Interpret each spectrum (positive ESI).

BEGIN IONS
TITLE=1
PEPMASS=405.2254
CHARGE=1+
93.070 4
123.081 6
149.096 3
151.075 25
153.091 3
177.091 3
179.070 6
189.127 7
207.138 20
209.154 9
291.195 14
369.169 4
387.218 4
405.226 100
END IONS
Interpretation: Low-mass fragments fit 149.096 C10H13O+, 123.081 C8H11O+, 93.070 C7H9+. Tentative formulas, best first: C23H33O6+ 0.64. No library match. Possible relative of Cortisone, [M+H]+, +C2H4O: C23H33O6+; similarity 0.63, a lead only. RT 476 s.

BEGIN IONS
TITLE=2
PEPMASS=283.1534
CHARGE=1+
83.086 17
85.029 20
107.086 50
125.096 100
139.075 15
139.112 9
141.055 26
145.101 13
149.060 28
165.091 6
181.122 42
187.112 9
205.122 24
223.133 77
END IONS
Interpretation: Neutral losses: C2H4O2 to 223.133. Ion C15H23O5+, likely [M+H]+ of C15H22O5; structure open. RT 479 s.

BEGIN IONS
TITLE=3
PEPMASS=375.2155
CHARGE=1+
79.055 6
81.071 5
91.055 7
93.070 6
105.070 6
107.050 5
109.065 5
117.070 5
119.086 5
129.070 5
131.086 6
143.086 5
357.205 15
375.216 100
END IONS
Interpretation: Neutral losses: H2O to 357.205. Fragment formulas: 105.070 C8H9+, 93.070 C7H9+, 91.055 C7H7+. The ion is C22H31O5+. RT 483 s.

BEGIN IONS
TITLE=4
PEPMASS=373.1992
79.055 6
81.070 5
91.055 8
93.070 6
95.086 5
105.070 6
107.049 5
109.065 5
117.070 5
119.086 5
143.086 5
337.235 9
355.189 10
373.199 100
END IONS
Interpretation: Neutral losses: H2O to 355.189. Low-mass fragments fit 143.086 C11H11+, 109.065 C7H9O+, 107.049 C7H7O+, 105.070 C8H9+, 95.086 C7H11+, 93.070 C7H9+, 91.055 C7H7+, 79.055 C6H7+. Formula: undetermined. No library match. RT 483 s.

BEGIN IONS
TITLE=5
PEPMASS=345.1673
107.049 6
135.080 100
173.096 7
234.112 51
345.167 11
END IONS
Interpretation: Low-mass fragments fit 135.080 C9H11O+, 107.049 C7H7O+. Formula: undetermined. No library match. RT 484 s.

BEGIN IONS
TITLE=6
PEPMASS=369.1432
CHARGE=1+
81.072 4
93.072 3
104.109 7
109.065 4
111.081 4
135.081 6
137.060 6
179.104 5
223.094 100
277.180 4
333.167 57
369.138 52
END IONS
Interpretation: Neutral losses: HCl to 333.167. Low-mass fragments fit 135.081 C9H11O+. Formula: undetermined. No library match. RT 486 s.

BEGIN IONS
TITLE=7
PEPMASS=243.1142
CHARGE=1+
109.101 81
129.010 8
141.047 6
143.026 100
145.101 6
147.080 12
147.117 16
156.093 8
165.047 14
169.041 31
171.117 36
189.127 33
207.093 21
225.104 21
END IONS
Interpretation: Neutral losses: H2O to 225.104, 2 H2O to 207.093. Fragment formulas: 225.104 C13H18ClO+, 189.127 C13H17O+, 171.117 C13H15+, 169.041 C9H10ClO+, 143.026 C7H8ClO+, 109.101 C8H13+. Ion C13H20ClO2+, likely [M+H]+ of C13H19ClO2; structure open. RT 488 s.

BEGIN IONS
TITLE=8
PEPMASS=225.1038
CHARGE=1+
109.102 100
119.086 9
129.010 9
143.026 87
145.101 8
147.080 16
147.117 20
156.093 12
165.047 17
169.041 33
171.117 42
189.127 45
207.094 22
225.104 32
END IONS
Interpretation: Neutral losses: H2O to 207.094, HCl to 189.127, C4H8 to 169.041. Ion C13H18ClO+, likely [M+H]+ of C13H17ClO; structure open. RT 492 s.

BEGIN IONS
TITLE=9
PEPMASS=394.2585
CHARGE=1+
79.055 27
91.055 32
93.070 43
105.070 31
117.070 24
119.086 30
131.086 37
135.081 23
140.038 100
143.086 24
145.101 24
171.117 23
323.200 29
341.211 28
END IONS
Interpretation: The ion is C22H36NO5+. RT 492 s.

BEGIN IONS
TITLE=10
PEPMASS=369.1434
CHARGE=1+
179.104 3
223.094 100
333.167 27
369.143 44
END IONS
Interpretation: Neutral losses: HCl to 333.167. Formula: undetermined. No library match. RT 502 s.

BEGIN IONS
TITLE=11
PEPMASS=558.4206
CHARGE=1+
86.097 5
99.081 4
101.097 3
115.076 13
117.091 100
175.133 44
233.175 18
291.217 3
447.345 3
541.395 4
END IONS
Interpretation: Fragment formulas: 233.175 C12H25O4+, 175.133 C9H19O3+, 117.091 C6H13O2+, 115.076 C6H11O2+, 99.081 C6H11O+. Tentatively PPG (9), CC(O)COC(C)COC(C)COC(C)COC(C)COC(C)COC(C)COC(C)COC(C)CO (C27H56O10, [M+NH4]+). RT 503 s.
Candidates for C27H56O10 [M+NH4]+, with the chance of each: PPG (9), CC(O)COC(C)COC(C)COC(C)COC(C)COC(C)COC(C)COC(C)COC(C)CO (66%) | not listed (34%)

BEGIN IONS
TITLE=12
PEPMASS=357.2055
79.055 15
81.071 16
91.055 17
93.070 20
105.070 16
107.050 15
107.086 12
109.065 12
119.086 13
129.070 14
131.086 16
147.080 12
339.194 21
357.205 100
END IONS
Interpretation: Neutral losses: H2O to 339.194. The ion is C22H29O4+. RT 512 s.

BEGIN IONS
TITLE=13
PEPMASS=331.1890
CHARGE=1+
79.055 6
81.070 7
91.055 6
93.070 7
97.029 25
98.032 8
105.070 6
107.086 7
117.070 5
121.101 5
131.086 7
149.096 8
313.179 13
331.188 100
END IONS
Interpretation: Neutral losses: H2O to 313.179. Low-mass fragments fit 149.096 C10H13O+, 131.086 C10H11+, 107.086 C8H11+, 105.070 C8H9+, 97.029 C5H5O2+, 93.070 C7H9+, 91.055 C7H7+, 81.070 C6H9+. Formula: undetermined. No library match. RT 515 s.

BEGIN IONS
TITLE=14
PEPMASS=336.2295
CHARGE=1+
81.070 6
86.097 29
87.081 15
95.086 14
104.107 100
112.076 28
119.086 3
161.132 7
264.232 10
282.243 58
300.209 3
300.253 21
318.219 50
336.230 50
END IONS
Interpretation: Neutral losses: H2O to 318.219, HCl to 300.253. Low-mass fragments fit 161.132 C12H17+, 112.076 C6H10NO+, 104.107 C5H14NO+, 95.086 C7H11+, 87.081 C5H11O+, 86.097 C5H12N+, 81.070 C6H9+. Formula: undetermined. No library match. RT 517 s.

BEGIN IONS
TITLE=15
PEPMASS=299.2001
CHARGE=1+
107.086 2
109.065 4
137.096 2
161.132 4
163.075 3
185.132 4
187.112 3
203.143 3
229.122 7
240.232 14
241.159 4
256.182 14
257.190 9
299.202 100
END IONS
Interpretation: Neutral losses: C2H2O to 257.190. The ion is C20H27O2+. RT 518 s.

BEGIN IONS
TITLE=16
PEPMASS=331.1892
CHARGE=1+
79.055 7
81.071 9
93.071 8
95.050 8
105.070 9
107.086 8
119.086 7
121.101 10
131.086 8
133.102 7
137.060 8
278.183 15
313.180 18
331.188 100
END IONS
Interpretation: Neutral losses: H2O to 313.180. Low-mass fragments fit 137.060 C8H9O2+, 131.086 C10H11+, 121.101 C9H13+, 107.086 C8H11+, 105.070 C8H9+, 95.050 C6H7O+, 93.071 C7H9+, 79.055 C6H7+. Formula: undetermined. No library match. RT 526 s.

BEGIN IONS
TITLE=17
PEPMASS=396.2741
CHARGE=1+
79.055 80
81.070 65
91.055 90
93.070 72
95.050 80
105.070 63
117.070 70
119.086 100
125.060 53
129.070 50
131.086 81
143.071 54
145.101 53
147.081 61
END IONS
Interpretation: Ion C22H38NO5+, likely [M+NH4]+ of C22H34O5; structure open. RT 529 s.

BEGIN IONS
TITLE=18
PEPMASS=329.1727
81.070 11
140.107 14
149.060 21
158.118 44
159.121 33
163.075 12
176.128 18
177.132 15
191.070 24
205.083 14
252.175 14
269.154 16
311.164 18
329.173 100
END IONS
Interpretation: Low-mass fragments fit 158.118 C8H16NO2+, 140.107 C8H14NO+, 81.070 C6H9+. Formula: undetermined. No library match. RT 538 s.

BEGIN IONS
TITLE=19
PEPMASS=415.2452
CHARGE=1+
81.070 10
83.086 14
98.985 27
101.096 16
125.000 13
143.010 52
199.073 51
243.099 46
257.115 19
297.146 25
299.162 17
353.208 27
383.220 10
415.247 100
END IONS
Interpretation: Neutral losses: CH4O to 383.220. Likely bis(2-butoxyethyl) 2-(3-hydroxybutoxy)ethyl phosphate, CCCCOCCOP(=O)(OCCOCCCC)OCCOCCC(C)O or a close isomer (C18H39O8P, [M+H]+). RT 539 s.

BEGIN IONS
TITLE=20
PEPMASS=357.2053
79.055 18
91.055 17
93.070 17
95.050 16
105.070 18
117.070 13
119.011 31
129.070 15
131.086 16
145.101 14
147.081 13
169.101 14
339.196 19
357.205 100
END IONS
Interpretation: Neutral losses: H2O to 339.196. Main product ions: 339.196 C22H27O3+, 79.055 C6H7+. The ion is C22H29O4+. RT 540 s.
Candidates for C22H30O5 [M+H-H2O]+, with the chance of each: Cicaprost, CCC#CCC(C)C(O)C#CC1C(O)CC2CC(=CCOCC(=O)O)CC21 (6%) | not listed (94%)

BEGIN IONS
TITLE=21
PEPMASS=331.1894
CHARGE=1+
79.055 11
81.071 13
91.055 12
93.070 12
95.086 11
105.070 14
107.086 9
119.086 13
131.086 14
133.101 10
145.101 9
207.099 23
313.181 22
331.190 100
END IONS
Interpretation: Fragment formulas: 313.181 C20H25O3+, 131.086 C10H11+, 105.070 C8H9+. The ion is C20H27O4+. RT 545 s.

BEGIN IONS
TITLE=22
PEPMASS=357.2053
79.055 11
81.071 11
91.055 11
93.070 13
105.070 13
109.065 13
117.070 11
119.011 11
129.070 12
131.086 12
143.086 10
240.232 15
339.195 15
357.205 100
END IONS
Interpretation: Neutral losses: H2O to 339.195. Main product ions: 339.195 C22H27O3+, 109.065 C7H9O+. Best ion formula, uncertain: C22H29O4+. RT 547 s.

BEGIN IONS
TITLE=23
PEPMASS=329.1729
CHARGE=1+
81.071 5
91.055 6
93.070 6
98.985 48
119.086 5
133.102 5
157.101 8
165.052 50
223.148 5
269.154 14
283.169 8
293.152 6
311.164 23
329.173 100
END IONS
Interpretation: Neutral losses: H2O to 311.164, 2 H2O to 293.152. Low-mass fragments fit 157.101 C12H13+, 133.102 C10H13+, 119.086 C9H11+, 93.070 C7H9+, 91.055 C7H7+, 81.071 C6H9+. Formula: undetermined. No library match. RT 551 s.

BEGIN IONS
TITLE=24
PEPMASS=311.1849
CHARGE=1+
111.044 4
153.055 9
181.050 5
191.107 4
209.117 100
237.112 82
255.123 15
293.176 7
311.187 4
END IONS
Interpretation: Neutral losses: C4H8 to 255.123. Ion C17H27O5+, likely [M+H]+ of C17H26O5; structure open. RT 555 s.

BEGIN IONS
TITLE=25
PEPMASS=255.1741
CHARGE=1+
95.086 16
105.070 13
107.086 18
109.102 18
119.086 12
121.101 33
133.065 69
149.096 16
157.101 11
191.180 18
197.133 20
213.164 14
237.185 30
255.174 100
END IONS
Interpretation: Neutral losses: C2H2O to 213.164. Fragment formulas: 197.133 C15H17+, 133.065 C9H9O+, 121.101 C9H13+, 109.102 C8H13+, 107.086 C8H11+, 95.086 C7H11+. Best ion formula, uncertain: C18H23O+. RT 556 s.

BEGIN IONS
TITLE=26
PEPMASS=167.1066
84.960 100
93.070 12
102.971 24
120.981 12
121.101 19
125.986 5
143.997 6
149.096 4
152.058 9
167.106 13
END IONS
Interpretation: Neutral losses: CH2O2 to 121.101. Fragment formulas: 121.101 C9H13+, 93.070 C7H9+. Best ion formula, uncertain: C10H15O2+. Much of the strong signal is not assigned to this ion. RT 556 s.

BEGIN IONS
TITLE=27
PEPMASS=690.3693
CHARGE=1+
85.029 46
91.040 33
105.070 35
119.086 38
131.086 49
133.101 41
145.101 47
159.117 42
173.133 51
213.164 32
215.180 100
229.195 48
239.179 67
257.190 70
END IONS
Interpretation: Best ion formula, uncertain: C33H56NO14+. RT 556 s.

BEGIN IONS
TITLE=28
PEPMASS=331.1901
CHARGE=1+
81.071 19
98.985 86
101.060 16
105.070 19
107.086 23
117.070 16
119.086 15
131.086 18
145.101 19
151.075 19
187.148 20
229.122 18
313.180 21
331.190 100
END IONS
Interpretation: Neutral losses: H2O to 313.180. Fragments: 313.180 C20H25O3+, 187.148 C14H19+, 145.101 C11H13+, 107.086 C8H11+. The ion is C20H27O4+. RT 558 s.

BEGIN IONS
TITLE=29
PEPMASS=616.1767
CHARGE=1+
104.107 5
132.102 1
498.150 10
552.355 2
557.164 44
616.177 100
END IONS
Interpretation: Low-mass fragments fit 104.107 C5H14NO+. Tentative formulas, best first: C28H30N3O13+ 0.32. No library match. RT 561 s.

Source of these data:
Organism listed for the study: Lingulodinium
Mass spectrometer: Q Exactive
Study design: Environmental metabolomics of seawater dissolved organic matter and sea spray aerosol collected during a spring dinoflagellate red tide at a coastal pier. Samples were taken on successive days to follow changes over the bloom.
Method: positive mode
Setting: coastal pier, red tide bloom
Material: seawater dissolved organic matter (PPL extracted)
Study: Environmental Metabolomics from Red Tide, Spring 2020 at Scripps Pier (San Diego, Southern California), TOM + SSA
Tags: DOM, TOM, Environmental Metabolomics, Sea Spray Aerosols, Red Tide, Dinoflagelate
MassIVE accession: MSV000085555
